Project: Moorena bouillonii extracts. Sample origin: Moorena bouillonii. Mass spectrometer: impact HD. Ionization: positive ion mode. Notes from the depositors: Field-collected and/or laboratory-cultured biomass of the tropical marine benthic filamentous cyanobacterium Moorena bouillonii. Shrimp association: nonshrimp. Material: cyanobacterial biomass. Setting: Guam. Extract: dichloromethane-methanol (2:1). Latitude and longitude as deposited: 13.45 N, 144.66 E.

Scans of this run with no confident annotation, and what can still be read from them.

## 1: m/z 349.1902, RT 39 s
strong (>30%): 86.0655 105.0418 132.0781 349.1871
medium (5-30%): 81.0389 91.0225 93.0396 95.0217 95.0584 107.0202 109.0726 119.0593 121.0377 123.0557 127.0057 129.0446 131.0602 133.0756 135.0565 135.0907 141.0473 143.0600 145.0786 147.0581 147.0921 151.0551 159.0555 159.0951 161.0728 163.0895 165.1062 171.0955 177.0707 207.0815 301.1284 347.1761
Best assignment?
Low-mass fragments fit 147.0921 C9H11N2+, 143.0600 C9H7N2+, 133.0756 C8H9N2+, 131.0602 C8H7N2+, 129.0446 C8H5N2+, 123.0557 C6H7N2O+.

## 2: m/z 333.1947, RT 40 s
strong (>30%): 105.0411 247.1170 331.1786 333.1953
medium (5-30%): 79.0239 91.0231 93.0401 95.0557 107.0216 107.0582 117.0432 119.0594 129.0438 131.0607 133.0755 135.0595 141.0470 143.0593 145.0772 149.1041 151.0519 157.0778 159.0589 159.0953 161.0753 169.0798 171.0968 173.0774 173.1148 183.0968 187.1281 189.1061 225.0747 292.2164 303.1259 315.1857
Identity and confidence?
Low-mass fragments fit 133.0755 C8H9N2+, 131.0607 C8H7N2+.

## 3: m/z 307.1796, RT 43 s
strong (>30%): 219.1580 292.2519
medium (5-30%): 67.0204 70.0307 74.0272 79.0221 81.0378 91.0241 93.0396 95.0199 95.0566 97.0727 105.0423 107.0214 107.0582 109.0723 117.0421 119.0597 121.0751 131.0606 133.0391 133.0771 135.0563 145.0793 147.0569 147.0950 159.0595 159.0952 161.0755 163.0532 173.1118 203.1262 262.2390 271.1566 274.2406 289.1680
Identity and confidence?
Neutral losses: H2O to 289.1680. Low-mass fragments fit 131.0606 C8H7N2+.

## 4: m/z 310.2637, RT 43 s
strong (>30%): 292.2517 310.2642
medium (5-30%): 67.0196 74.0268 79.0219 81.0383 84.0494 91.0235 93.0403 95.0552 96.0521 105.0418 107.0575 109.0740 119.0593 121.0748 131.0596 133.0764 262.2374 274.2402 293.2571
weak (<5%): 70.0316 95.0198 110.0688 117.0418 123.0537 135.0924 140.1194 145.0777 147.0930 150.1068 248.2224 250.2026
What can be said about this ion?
Neutral losses: H2O to 292.2517.

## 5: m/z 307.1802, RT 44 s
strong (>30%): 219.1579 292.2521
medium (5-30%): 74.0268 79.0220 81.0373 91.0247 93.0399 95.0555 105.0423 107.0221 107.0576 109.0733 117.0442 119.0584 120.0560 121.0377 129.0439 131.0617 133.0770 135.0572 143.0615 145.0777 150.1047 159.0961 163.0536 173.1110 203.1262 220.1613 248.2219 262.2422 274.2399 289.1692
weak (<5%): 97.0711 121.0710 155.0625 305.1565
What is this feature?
Low-mass fragments fit 117.0442 C7H5N2+.

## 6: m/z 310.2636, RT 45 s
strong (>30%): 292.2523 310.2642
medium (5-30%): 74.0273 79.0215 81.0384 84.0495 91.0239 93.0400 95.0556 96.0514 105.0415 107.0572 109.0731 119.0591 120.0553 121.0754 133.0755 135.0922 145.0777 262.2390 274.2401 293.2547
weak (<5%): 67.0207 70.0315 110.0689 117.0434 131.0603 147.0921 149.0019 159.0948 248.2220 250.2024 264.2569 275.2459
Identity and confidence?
Neutral losses: H2O to 292.2523.

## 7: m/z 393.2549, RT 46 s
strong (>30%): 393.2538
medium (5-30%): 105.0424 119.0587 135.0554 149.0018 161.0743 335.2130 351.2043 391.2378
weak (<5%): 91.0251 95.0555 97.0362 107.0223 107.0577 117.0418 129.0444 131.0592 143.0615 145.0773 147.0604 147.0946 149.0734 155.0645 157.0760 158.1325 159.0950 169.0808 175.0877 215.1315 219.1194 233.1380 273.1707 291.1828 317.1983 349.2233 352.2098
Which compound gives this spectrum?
Low-mass fragments fit 157.0760 C10H9N2+, 129.0444 C8H5N2+.

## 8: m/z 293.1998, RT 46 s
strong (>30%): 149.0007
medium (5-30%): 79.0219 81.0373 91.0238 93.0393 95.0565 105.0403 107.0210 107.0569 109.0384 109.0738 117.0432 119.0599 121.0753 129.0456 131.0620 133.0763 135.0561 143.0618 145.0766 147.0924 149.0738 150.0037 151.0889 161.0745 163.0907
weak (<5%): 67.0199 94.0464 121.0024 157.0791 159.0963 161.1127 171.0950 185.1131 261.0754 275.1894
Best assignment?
Low-mass fragments fit 145.0766 C9H9N2+, 133.0763 C8H9N2+, 119.0599 C7H7N2+.

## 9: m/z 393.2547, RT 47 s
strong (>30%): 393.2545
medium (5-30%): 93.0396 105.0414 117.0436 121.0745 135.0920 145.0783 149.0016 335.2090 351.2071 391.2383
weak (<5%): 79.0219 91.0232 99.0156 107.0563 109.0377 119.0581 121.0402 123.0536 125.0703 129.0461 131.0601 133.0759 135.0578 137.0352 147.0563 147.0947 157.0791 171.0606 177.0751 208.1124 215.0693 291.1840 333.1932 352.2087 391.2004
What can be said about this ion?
Neutral losses: C3H6 to 351.2071. Low-mass fragments fit 135.0920 C8H11N2+, 133.0759 C8H9N2+, 131.0601 C8H7N2+.

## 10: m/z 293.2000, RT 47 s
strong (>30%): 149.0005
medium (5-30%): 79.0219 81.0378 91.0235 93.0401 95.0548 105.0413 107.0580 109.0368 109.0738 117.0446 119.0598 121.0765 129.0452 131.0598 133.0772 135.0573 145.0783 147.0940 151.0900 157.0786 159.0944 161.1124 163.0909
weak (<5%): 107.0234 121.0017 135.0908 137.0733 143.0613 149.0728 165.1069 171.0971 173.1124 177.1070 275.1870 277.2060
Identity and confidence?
Low-mass fragments fit 131.0598 C8H7N2+, 129.0452 C8H5N2+, 121.0765 C7H9N2+, 119.0598 C7H7N2+, 117.0446 C7H5N2+.

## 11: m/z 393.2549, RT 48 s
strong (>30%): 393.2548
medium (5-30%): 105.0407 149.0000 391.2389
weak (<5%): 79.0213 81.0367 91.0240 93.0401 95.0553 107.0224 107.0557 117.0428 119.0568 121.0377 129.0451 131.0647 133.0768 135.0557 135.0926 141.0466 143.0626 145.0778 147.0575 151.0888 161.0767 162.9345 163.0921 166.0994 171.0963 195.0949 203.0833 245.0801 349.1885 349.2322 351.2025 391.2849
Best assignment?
Low-mass fragments fit 129.0451 C8H5N2+.

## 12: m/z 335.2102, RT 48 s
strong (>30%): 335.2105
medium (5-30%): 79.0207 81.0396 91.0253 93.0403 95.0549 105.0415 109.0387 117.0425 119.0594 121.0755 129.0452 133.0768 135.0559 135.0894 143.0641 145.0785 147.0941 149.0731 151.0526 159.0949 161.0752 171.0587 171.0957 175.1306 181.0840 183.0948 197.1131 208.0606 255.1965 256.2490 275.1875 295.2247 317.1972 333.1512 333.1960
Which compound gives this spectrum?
Neutral losses: C2H4O2 to 275.1875. Low-mass fragments fit 129.0452 C8H5N2+, 121.0755 C7H9N2+.

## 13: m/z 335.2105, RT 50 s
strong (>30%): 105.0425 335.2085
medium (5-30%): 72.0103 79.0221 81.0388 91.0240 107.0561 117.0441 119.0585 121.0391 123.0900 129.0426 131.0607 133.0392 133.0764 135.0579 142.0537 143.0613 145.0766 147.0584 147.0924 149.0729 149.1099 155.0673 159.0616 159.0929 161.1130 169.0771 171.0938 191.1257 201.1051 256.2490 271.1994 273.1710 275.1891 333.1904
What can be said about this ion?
Neutral losses: C2H4O2 to 275.1891. Low-mass fragments fit 145.0766 C9H9N2+, 133.0764 C8H9N2+, 131.0607 C8H7N2+.

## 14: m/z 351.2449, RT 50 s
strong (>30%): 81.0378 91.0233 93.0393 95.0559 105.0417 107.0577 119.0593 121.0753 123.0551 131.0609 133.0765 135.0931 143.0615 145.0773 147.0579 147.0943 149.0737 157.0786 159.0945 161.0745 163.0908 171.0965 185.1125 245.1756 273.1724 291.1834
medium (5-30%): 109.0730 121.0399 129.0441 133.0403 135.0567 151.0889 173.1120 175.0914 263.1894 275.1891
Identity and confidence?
Low-mass fragments fit 133.0765 C8H9N2+, 131.0609 C8H7N2+, 129.0441 C8H5N2+, 123.0551 C6H7N2O+.

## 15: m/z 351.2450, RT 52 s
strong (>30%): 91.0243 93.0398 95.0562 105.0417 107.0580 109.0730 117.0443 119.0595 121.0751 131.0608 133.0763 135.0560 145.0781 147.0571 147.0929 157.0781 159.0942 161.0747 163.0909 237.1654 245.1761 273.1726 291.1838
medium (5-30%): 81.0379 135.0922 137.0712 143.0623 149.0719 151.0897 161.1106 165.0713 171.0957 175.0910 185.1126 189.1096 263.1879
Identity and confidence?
Low-mass fragments fit 137.0712 C7H9N2O+, 135.0922 C8H11N2+, 133.0763 C8H9N2+, 131.0608 C8H7N2+, 117.0443 C7H5N2+.

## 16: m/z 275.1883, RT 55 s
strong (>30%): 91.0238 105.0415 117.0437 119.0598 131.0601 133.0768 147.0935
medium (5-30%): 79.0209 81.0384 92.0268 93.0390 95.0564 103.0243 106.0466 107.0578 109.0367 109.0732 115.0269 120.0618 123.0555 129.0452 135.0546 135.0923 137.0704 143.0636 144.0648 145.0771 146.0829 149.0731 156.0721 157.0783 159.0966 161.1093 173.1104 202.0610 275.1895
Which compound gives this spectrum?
Low-mass fragments fit 135.0923 C8H11N2+, 131.0601 C8H7N2+, 129.0452 C8H5N2+, 123.0555 C6H7N2O+.
